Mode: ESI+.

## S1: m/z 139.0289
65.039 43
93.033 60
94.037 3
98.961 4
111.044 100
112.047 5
No formula scored well. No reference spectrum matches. It comes off at 310 s.

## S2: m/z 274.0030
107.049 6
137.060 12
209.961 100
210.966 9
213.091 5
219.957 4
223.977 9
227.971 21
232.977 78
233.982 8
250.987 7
Likely inorganic or metal-containing ion. (p = 0.80). It comes off at 311 s.

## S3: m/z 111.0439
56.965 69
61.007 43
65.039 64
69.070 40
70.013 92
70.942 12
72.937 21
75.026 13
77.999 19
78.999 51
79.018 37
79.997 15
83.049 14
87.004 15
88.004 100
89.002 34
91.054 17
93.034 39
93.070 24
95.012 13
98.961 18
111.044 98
The ion is C6H7O2+. May be an in-source fragment. Much of the strong signal is not assigned to this ion. It comes off at 313 s.

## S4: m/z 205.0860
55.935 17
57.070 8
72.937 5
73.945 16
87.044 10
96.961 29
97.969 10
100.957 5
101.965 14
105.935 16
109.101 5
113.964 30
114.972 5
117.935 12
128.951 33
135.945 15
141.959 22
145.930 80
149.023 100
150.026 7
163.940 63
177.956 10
Tentative composition C12H13O3+. Much of the strong signal is not assigned to this ion. It comes off at 314 s.

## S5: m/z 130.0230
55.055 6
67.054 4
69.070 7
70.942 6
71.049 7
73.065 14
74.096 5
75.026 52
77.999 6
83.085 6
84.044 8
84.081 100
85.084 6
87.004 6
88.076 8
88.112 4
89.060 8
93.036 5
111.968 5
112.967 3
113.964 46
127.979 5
No formula scored well. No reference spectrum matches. It comes off at 315 s.

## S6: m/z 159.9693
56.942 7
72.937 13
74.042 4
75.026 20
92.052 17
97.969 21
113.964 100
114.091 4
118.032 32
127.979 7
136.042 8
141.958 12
Likely inorganic or metal-containing ion. (p = 0.80). It comes off at 316 s.

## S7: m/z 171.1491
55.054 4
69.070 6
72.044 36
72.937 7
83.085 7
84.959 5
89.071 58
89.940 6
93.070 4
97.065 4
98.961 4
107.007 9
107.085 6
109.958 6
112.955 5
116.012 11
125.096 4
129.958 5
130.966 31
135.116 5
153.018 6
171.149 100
[M+H]+ of C9H18N2O; a weak lead is 3-Cyclohexyl-1,1-dimethylurea, CN(C)C(=O)NC1CCCCC1 or something close to it. (p = 0.54). It comes off at 320 s.
Chance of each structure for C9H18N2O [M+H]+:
3-Cyclohexyl-1,1-dimethylurea, CN(C)C(=O)NC1CCCCC1 0.41
other 0.59
Peak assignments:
m/z 55.054 C4H7+
m/z 69.070 C5H9+
m/z 72.044 C3H6NO+ (C6H13N lost)
m/z 83.085 C6H11+ (C3H8N2O lost)
m/z 89.071 C3H9N2O+ (C6H10 lost)
m/z 93.070 C7H9+ (C2H10N2O lost)
m/z 97.065 C6H9O+ (C3H10N2 lost)
m/z 107.085 C8H11+ (CH8N2O lost)
m/z 125.096 C8H13O+ (CH6N2 lost)
m/z 171.149 C9H19N2O+ (precursor)

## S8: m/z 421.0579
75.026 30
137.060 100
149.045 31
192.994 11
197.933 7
Small ions: 137.060 C8H9O2+. Ranked ion formulas (unconfirmed): C19H17O9S+ (90% of fragment height). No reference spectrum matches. It comes off at 321 s.

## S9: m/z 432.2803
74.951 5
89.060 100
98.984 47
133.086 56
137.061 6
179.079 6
[M+NH4]+ of C18H38O10, probably Nonaethylene glycol, OCCOCCOCCOCCOCCOCCOCCOCCOCCO. Class: Organooxygen compounds. (p = 0.88). It comes off at 325 s.
Chance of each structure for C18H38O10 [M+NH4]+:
Nonaethylene glycol, OCCOCCOCCOCCOCCOCCOCCOCCOCCO 0.88
other 0.12
Peak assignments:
m/z 89.060 C4H9O2+
m/z 133.086 C6H13O3+
m/z 137.061 C8H9O2+

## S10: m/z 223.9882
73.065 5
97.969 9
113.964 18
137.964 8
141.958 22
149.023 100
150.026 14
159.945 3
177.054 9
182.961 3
Likely inorganic or metal-containing ion. (p = 0.80). It comes off at 326 s.

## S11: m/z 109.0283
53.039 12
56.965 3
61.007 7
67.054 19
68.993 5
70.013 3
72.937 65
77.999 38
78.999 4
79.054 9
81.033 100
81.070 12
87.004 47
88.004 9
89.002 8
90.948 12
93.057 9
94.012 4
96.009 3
The ion is C6H5O2+. May be an in-source fragment. It comes off at 330 s.

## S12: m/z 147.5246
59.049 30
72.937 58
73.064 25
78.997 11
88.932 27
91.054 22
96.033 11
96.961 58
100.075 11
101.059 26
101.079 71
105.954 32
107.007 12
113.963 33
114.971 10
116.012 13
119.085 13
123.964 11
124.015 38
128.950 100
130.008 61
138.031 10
No formula scored well. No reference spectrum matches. It comes off at 331 s.

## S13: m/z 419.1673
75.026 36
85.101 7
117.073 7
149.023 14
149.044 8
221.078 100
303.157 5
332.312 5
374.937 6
Tentative composition C20H28NaO8+. (p = 0.86). It comes off at 331 s.
Peak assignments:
m/z 85.101 C6H13+
m/z 149.023 C8H5O3+
m/z 149.044 C5H9O5+
m/z 221.078 C10H14NaO4+
m/z 303.157 C16H24NaO4+

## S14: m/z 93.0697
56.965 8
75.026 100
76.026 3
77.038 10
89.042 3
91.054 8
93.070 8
The ion is C7H9+. Much of the strong signal is not assigned to this ion. It comes off at 332 s.

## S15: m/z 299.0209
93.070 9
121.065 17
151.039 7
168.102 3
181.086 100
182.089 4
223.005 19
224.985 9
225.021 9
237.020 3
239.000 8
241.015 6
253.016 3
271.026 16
Mass differences fit CO to 271.026. Small ions: 121.065 C8H9O+, 93.070 C7H9+. No formula scored well. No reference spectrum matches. It comes off at 337 s.

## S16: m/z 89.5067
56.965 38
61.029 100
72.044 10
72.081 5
No formula scored well. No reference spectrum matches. It comes off at 338 s.

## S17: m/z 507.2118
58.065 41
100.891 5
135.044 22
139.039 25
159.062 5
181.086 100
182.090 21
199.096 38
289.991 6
Ranked ion formulas (unconfirmed): C28H31N2O7+ (84% of fragment height). If C28H31N2O7+: assigned ions: 199.096 C10H15O4+, 181.086 C10H13O3+, 139.039 C7H7O3+, 135.044 C8H7O2+, 58.065 C3H8N+. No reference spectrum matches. It comes off at 339 s.

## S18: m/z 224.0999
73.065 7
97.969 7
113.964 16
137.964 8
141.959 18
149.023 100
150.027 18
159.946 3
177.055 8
[M+H]+ of C12H14O4, probably Diethyl phthalate, CCOC(=O)c1ccccc1C(=O)OCC. The selected precursor is its M+1 isotope peak. (p = 0.82). It comes off at 340 s.

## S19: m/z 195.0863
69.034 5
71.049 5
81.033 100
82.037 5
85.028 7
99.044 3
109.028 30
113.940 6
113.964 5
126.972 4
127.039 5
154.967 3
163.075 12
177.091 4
[M+H]+ of C7H14O6; a weak lead is Quebrachitol, COC1C(O)C(O)C(O)C(O)C1O or something close to it. Class: Organooxygen compounds. (p = 0.50). It comes off at 341 s.
Chance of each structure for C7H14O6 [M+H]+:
Quebrachitol, COC1C(O)C(O)C(O)C(O)C1O 0.21
other 0.79
Peak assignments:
m/z 69.034 C4H5O+
m/z 71.049 C4H7O+
m/z 81.033 C5H5O+
m/z 85.028 C4H5O2+
m/z 109.028 C6H5O2+ (CH10O4 lost)
m/z 127.039 C6H7O3+ (CH8O3 lost)

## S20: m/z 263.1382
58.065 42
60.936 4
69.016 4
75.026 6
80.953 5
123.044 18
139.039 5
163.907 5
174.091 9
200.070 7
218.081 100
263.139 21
Mass differences fit C2H7N to 218.081. Ranked ion formulas (unconfirmed): C14H19N2O3+ (72% of fragment height). If C14H19N2O3+: assigned ions: 218.081 C12H12NO3+, 200.070 C12H10NO2+, 174.091 C11H12NO+, 139.039 C7H7O3+, 123.044 C7H7O2+, 58.065 C3H8N+. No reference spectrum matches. It comes off at 344 s.

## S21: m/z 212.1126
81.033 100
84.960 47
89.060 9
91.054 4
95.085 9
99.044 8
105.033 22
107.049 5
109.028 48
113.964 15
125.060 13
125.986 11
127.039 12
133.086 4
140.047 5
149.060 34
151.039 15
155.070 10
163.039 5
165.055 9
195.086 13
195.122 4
Likely Quebrachitol, COC1C(O)C(O)C(O)C(O)C1O or a close isomer (C7H14O6, [M+NH4]+). (p = 0.71). It comes off at 356 s.
Chance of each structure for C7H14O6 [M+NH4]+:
Quebrachitol, COC1C(O)C(O)C(O)C(O)C1O 0.21
other 0.79
Peak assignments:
m/z 81.033 C5H5O+
m/z 89.060 C4H9O2+
m/z 99.044 C5H7O2+
m/z 105.033 C7H5O+
m/z 109.028 C6H5O2+
m/z 127.039 C6H7O3+ (CH11NO3 lost)
m/z 133.086 C6H13O3+ (CH5NO3 lost)
m/z 195.086 C7H15O6+ (NH3 lost)

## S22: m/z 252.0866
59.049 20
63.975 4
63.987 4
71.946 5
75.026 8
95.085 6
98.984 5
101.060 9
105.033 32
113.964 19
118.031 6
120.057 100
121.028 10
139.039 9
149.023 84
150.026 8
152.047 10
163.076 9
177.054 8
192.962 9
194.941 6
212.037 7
Tentative composition C12H14NO5+. (p = 0.83). It comes off at 357 s.
Peak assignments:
m/z 59.049 C3H7O+
m/z 95.085 C7H11+
m/z 101.060 C5H9O2+
m/z 105.033 C7H5O+
m/z 120.057 C8H8O+•
m/z 121.028 C7H5O2+
m/z 139.039 C7H7O3+
m/z 149.023 C8H5O3+
m/z 163.076 C10H11O2+ (C2H3NO3 lost)
m/z 177.054 C10H9O3+ (C2H5NO2 lost)

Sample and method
The study covers: Aspergillaceae sp., Meruliaceae sp.
Mass spectrometer: Q Exactive Plus
Study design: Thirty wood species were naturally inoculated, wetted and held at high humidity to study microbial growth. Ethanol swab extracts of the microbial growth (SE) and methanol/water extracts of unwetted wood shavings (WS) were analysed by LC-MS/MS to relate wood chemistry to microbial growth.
Extract: 50/50 methanol/water
Material: unwetted wood shavings
Title: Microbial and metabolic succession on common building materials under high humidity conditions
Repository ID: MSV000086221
